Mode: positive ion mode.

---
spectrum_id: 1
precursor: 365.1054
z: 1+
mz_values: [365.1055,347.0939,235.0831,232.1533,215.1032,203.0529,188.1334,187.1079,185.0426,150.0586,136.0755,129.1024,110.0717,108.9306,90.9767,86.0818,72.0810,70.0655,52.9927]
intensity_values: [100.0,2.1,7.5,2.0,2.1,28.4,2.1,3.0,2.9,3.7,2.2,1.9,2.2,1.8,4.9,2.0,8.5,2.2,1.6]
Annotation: Likely formula C12H22O11 ([M+Na]+, ion C12H22NaO11+). Likely class: Organooxygen compounds. Confidence 0.82. Elutes at 0.8 min.
Fragment ions: 185.0426 C6H10NaO5+; 203.0529 C6H12NaO6+; 365.1055 precursor

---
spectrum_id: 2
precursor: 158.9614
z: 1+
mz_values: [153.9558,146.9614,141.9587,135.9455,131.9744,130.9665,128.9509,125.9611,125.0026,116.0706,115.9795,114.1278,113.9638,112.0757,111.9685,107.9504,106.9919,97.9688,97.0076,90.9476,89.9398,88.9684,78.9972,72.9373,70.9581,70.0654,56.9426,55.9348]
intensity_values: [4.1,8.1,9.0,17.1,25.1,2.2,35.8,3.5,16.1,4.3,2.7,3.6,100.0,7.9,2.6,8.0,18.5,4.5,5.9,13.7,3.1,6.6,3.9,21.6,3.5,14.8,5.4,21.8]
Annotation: Reads as inorganic or metal-containing ion. Confidence 0.80. Elutes at 0.6 min.

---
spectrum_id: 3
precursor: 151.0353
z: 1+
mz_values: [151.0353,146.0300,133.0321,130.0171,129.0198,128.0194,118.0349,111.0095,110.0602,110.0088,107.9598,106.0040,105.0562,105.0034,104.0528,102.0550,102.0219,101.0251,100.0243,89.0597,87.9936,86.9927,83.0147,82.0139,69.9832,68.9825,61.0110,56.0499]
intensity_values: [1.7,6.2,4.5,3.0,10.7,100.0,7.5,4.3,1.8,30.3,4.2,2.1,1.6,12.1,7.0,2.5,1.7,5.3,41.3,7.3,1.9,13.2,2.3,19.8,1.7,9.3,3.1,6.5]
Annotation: Likely magnesium adduct ion: MgC5H7N2O2+. Confidence 0.79. Elutes at 0.9 min.

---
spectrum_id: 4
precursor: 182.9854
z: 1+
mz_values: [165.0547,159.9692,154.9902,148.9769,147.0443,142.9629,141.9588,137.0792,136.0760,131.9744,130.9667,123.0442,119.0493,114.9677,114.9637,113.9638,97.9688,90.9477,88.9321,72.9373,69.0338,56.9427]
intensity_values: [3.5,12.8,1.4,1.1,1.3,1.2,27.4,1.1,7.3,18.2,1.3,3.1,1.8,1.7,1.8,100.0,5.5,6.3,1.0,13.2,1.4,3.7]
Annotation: Reads as inorganic or metal-containing ion. Confidence 0.80. Elutes at 0.9 min.

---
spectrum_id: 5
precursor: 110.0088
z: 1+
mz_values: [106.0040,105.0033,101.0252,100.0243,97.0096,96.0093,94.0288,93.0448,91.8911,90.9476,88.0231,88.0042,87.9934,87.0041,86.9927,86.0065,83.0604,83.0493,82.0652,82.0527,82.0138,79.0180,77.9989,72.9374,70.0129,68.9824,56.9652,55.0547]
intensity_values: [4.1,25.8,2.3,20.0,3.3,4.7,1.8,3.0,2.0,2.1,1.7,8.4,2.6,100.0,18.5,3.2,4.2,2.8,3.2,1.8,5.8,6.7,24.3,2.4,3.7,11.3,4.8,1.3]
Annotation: Likely magnesium adduct ion: MgC3H4NO2+. Confidence 0.94. Elutes at 0.7 min.

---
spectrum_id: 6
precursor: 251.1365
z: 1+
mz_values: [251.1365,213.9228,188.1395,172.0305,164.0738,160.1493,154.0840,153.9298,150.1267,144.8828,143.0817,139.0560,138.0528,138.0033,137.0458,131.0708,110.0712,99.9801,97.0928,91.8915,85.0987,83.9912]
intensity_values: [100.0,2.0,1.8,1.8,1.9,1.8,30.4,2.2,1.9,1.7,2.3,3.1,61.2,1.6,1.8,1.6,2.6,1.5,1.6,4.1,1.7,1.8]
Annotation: Likely formula C11H20N2O3 ([M+Na]+, ion C11H20N2NaO3+). Likely class: Carboxylic acids and derivatives. A better scan would help confirm this. Confidence 0.88. Elutes at 0.8 min.
Possible structures for C11H20N2O3 [M+Na]+ (probability): Leucylproline, CC(C)CC(N)C(=O)N1CCCC1C(=O)O (12%); Pro-ile, CCC(C)C(NC(=O)C1CCCN1)C(=O)O (4%); H-Ile-Pro-OH, CCC(C)C(N)C(=O)N1CCCC1C(=O)O (4%); not listed (80%)
Fragment ions: 138.0528 C5H9NNaO2+; 154.0840 C6H13NNaO2+ (C5H7NO lost); 251.1365 precursor

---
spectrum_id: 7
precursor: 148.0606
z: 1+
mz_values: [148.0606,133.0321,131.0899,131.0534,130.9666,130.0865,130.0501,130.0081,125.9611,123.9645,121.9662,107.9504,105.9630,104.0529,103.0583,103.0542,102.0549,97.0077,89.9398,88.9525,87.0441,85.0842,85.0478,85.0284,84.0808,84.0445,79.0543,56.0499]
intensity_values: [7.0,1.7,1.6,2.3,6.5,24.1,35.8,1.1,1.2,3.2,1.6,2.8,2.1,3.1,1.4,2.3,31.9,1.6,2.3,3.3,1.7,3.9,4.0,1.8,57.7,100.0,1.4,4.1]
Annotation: [M+H]+ of C5H9NO4; probably glutamic acid, NC(CCC(=O)O)C(=O)O or a near isomer. Likely class: Carboxylic acids and derivatives. Confidence 0.73. Elutes at 0.7 min.
Possible structures for C5H9NO4 [M+H]+ (probability): glutamic acid, NC(CCC(=O)O)C(=O)O (49%); not listed (51%)
Fragment ions: 56.0499 C3H6N+ (C2H4O4 lost); 84.0445 C4H6NO+ (CH2O2 + H2O lost); 102.0549 C4H8NO2+ (CH2O2 lost); 130.0501 C5H8NO3+ (H2O lost); 148.0606 precursor

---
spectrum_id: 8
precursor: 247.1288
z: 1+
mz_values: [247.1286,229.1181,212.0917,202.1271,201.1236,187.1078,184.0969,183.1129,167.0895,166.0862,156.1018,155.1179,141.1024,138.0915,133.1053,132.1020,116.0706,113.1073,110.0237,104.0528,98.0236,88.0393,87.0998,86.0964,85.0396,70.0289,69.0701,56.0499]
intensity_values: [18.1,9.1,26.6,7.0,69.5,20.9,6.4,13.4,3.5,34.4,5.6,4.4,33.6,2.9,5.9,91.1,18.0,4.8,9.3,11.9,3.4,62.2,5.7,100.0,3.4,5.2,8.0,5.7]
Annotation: Likely formula C10H18N2O5 ([M+H]+, ion C10H19N2O5+). Likely class: Carboxylic acids and derivatives. Confidence 0.98. Elutes at 0.7 min.
Possible structures for C10H18N2O5 [M+H]+ (probability): aspartylleucine, CC(C)CC(NC(=O)C(N)CC(=O)O)C(=O)O (30%); Asp-Ile, CCC(C)C(NC(=O)C(N)CC(=O)O)C(=O)O (23%); not listed (47%)
Fragment ions: 56.0499 C3H6N+; 69.0701 C5H9+; 70.0289 C3H4NO+; 86.0964 C5H12N+; 88.0393 C3H6NO2+; 110.0237 C5H4NO2+; 113.1073 C6H13N2+; 116.0706 C5H10NO2+; 132.1020 C6H14NO2+; 141.1024 C7H13N2O+; 155.1179 C8H15N2O+ (C2H4O4 lost); 156.1018 C8H14NO2+ (C2H5NO3 lost); 166.0862 C9H12NO2+ (CH7NO3 lost); 183.1129 C9H15N2O2+ (CH2O2 + H2O lost); 184.0969 C9H14NO3+ (CH5NO2 lost); 187.1078 C8H15N2O3+ (C2H4O2 lost); 201.1236 C9H17N2O3+ (CH2O2 lost); 212.0917 C10H14NO4+ (H2O + NH3 lost); 229.1181 C10H17N2O4+ (H2O lost); 247.1286 precursor

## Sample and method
Organism: Homo sapiens
MS platform: Q Exactive
Study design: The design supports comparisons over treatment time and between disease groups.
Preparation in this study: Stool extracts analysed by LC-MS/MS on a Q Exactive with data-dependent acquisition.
Time: week 2
Clinical group: Crohn's disease
Material: feces
Title: Untargeted Metabolomics Samples UCSD
